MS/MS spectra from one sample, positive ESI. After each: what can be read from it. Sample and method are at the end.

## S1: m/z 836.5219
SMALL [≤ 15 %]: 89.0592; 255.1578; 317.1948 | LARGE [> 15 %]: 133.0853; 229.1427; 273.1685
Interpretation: Ion C38H78NO18+, likely [M+NH4]+ of C38H74O18; structure open. Confidence 0.77. Retention 6.8 min.
Assigned peaks: 89.0592 = C4H9O2+; 229.1427 = C12H21O4+; 255.1578 = C14H23O4+; 273.1685 = C14H25O5+; 317.1948 = C16H29O6+
Ranked candidates for C38H74O18 [M+NH4]+: COC(=O)CCCCCCCC(=O)OCCOCCOCCOCCOCCOCCOCCOCCOCCOCCOCCOCCOCCOCCO (in silico), p=14%; O=C(O)CCCCCCCCC(=O)OCCOCCOCCOCCOCCOCCOCCOCCOCCOCCOCCOCCOCCOCCO (in silico), p=4%; other, p=82%

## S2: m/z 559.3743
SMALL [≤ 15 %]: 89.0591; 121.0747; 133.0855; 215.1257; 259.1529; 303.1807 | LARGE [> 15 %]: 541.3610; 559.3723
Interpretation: Tentative composition C32H51N2O6+. Confidence 0.54. Retention 6.8 min.
Assigned peaks: 121.0747 = C7H9N2+; 215.1257 = C11H19O4+; 259.1529 = C13H23O5+; 541.3610 = C32H49N2O5+ (H2O lost); 559.3723 = C32H51N2O6+ (precursor)

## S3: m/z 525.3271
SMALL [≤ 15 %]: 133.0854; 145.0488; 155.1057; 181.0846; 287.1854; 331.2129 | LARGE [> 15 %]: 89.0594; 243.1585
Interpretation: Tentative composition C25H49O11+. Confidence 0.50. Retention 6.9 min.
Assigned peaks: 89.0594 = C4H9O2+; 145.0488 = C6H9O4+; 155.1057 = C9H15O2+; 181.0846 = C10H13O3+; 243.1585 = C13H23O4+

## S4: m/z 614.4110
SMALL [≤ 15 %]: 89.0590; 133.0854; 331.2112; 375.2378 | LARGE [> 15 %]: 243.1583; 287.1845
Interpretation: Ion C29H60NO12+, likely [M+NH4]+ of C29H56O12; structure open. Confidence 0.76. Retention 7.0 min.
Assigned peaks: 89.0590 = C4H9O2+; 243.1583 = C13H23O4+; 287.1845 = C15H27O5+; 331.2112 = C17H31O6+

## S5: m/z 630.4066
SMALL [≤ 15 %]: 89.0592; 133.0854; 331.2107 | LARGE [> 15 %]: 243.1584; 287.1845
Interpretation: Ion C29H60NO13+, likely [M+NH4]+ of C29H56O13; structure open. Confidence 0.88. Retention 7.0 min.
Assigned peaks: 89.0592 = C4H9O2+; 243.1584 = C13H23O4+; 287.1845 = C15H27O5+; 331.2107 = C17H31O6+
Ranked candidates for C29H56O13 [M+NH4]+: O=C(O)CCCCCCCCCC(=O)OCCOCCOCCOCCOCCOCCOCCOCCOCCO (in silico), p=9%; O=C(CCCCCCCCCC(=O)OCCOCCOCCOCCOCCO)OCCOCCOCCOCCO (in silico), p=3%; other, p=88%

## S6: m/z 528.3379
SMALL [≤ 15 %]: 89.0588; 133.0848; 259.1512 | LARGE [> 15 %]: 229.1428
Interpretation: Ion C24H50NO11+, likely [M+NH4]+ of C24H46O11; structure open. A better scan would help confirm this. Confidence 0.89. Retention 7.1 min.
Assigned peaks: 89.0588 = C4H9O2+; 229.1428 = C12H21O4+

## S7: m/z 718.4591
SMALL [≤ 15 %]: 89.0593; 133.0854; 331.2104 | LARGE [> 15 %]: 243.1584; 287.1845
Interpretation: Ion C33H68NO15+, likely [M+NH4]+ of C33H64O15; structure open. Confidence 0.78. Retention 7.1 min.
Assigned peaks: 89.0593 = C4H9O2+; 243.1584 = C13H23O4+; 287.1845 = C15H27O5+; 331.2104 = C17H31O6+

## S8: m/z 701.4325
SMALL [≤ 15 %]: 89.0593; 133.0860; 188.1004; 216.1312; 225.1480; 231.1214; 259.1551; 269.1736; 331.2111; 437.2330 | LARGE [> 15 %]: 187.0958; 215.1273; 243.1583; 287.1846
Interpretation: Tentative composition C33H65O15+. Another ion of the same compound would help confirm this. Confidence 0.82. Retention 7.1 min.
Assigned peaks: 89.0593 = C4H9O2+; 187.0958 = C9H15O4+; 215.1273 = C11H19O4+; 225.1480 = C13H21O3+; 231.1214 = C11H19O5+; 243.1583 = C13H23O4+; 269.1736 = C15H25O4+; 287.1846 = C15H27O5+; 331.2111 = C17H31O6+

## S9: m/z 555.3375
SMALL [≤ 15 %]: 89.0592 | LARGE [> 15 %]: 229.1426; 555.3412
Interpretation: [M+H]+ of C26H50O12; a weak lead is O=C(CCCCCCCCC(=O)OCCOCCOCCOCCO)OCCOCCOCCOCCO or something close to it. A better scan would help confirm this. Confidence 0.51. Retention 7.1 min.
Assigned peaks: 89.0592 = C4H9O2+; 229.1426 = C12H21O4+; 555.3412 = C26H51O12+ (precursor)
Ranked candidates for C26H50O12 [M+H]+: O=C(CCCCCCCCC(=O)OCCOCCOCCOCCO)OCCOCCOCCOCCO, p=15%; O=C(O)CCCCCCCCC(=O)OCCOCCOCCOCCOCCOCCOCCOCCO (in silico), p=12%; other, p=73%

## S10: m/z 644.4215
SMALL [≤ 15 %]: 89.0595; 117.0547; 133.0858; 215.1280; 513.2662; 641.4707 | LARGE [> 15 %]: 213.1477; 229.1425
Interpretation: Low-mass fragments fit 117.0547 C5H9O3+, 89.0595 C4H9O2+. No formula scored well. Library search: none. Retention 7.2 min.

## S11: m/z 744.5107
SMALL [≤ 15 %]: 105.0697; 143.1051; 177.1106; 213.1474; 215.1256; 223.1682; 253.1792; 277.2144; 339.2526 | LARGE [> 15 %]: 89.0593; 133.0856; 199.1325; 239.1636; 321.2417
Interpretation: Low-mass fragments fit 89.0593 C4H9O2+. Commonly read as 89.0593 (polyethylene glycol unit), though other structures fit. No formula scored well. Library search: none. Retention 7.3 min.

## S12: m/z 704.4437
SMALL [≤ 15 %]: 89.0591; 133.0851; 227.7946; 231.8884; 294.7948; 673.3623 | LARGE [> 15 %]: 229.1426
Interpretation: Tentative composition C32H66NO15+. Another ion of the same compound would help confirm this. Confidence 0.63. Retention 7.3 min.
Assigned peaks: 89.0591 = C4H9O2+; 229.1426 = C12H21O4+

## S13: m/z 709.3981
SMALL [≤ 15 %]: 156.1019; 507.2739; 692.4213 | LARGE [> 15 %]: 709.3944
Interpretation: Tentative composition C32H62NaO15+. Another ion of the same compound would help confirm this. Retention 7.3 min.

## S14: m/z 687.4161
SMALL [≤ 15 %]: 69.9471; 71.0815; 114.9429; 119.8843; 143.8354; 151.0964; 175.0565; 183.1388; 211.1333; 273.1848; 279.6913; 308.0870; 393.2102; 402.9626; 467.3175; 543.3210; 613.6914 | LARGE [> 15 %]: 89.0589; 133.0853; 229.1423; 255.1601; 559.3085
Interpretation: Ion C32H63O15+, likely [M+H]+ of C32H62O15; structure open. A better scan would help confirm this. Confidence 0.72. Retention 7.3 min.
Assigned peaks: 89.0589 = C4H9O2+; 151.0964 = C6H15O4+; 229.1423 = C12H21O4+; 273.1848 = C18H25O2+; 393.2102 = C18H33O9+; 467.3175 = C23H47O9+

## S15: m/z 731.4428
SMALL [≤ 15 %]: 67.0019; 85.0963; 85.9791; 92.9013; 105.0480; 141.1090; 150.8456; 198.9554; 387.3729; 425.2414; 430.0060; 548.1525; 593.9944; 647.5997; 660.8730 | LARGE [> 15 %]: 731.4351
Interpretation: Tentative composition C34H67O16+. A better scan would help confirm this. Retention 7.3 min.

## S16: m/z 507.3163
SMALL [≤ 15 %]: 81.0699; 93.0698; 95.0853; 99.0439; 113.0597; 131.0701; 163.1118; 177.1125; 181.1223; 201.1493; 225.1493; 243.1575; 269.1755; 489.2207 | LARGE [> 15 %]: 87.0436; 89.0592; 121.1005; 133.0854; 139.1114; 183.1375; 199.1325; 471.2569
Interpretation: Low-mass fragments fit 163.1118 C11H15O+, 139.1114 C9H15O+, 131.0701 C6H11O3+, 121.1005 C9H13+, 113.0597 C6H9O2+, 95.0853 C7H11+, 93.0698 C7H9+, 89.0592 C4H9O2+, 87.0436 C4H7O2+, 81.0699 C6H9+. Commonly read as 89.0592 (polyethylene glycol unit), though other structures fit. No formula scored well. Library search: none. Retention 7.4 min.

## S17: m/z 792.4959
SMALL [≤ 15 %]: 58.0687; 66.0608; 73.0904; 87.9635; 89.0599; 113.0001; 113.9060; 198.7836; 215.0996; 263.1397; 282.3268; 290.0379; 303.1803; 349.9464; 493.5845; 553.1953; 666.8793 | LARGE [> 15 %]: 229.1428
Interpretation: Ion C36H74NO17+, likely [M+NH4]+ of C36H70O17; structure open. A better scan would help confirm this. Confidence 0.82. Retention 7.4 min.
Assigned peaks: 89.0599 = C4H9O2+; 229.1428 = C12H21O4+
Ranked candidates for C36H70O17 [M+NH4]+: COC(=O)CCCCCCCC(=O)OCCOCCOCCOCCOCCOCCOCCOCCOCCOCCOCCOCCOCCO (in silico), p=10%; other, p=90%

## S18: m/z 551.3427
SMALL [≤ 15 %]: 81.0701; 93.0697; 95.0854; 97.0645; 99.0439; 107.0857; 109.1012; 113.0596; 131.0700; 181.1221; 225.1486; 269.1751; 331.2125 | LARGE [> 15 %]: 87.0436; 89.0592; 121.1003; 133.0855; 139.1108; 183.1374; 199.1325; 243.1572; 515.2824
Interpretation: Ranked ion formulas (unconfirmed): C27H51O11+, score 0.69. Top candidate: [M+H]+ of C27H50O11. Assuming C27H51O11+: main product ions: 243.1572 C13H23O4+, 199.1325 C11H19O3+, 183.1374 C11H19O2+, 181.1221 C11H17O2+, 139.1108 C9H15O+, 131.0700 C6H11O3+, 121.1003 C9H13+, 113.0596 C6H9O2+, 109.1012 C8H13+, 107.0857 C8H11+, 99.0439 C5H7O2+, 97.0645 C6H9O+, 95.0854 C7H11+, 93.0697 C7H9+, 89.0592 C4H9O2+, 87.0436 C4H7O2+, 81.0701 C6H9+. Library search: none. Retention 7.4 min.

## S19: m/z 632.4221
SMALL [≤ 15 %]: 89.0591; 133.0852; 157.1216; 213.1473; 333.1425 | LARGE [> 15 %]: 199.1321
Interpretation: Ion C29H62NO13+, likely [M+NH4]+ of C29H58O13; structure open. Confidence 0.88. Retention 7.5 min.
Assigned peaks: 89.0591 = C4H9O2+; 157.1216 = C9H17O2+; 199.1321 = C11H19O3+; 213.1473 = C12H21O3+

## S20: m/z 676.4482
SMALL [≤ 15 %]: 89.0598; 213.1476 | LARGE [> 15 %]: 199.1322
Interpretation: Ion C31H66NO14+, likely [M+NH4]+ of C31H62O14; structure open. Confidence 0.77. Retention 7.5 min.
Assigned peaks: 89.0598 = C4H9O2+; 199.1322 = C11H19O3+; 213.1476 = C12H21O3+

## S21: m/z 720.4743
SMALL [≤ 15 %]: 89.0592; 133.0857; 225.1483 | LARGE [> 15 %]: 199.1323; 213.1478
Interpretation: Tentative composition C33H70NO15+. Confidence 0.50. Retention 7.5 min.
Assigned peaks: 89.0592 = C4H9O2+; 199.1323 = C11H19O3+; 213.1478 = C12H21O3+; 225.1483 = C13H21O3+

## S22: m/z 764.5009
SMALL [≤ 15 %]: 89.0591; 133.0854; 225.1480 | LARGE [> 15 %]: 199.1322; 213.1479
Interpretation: Tentative composition C35H74NO16+. A better scan would help confirm this. Confidence 0.72. Retention 7.6 min.
Assigned peaks: 89.0591 = C4H9O2+; 199.1322 = C11H19O3+; 213.1479 = C12H21O3+; 225.1480 = C13H21O3+

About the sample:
Source given for the study: environmental samples
Instrument: LTQ Orbitrap Elite
Run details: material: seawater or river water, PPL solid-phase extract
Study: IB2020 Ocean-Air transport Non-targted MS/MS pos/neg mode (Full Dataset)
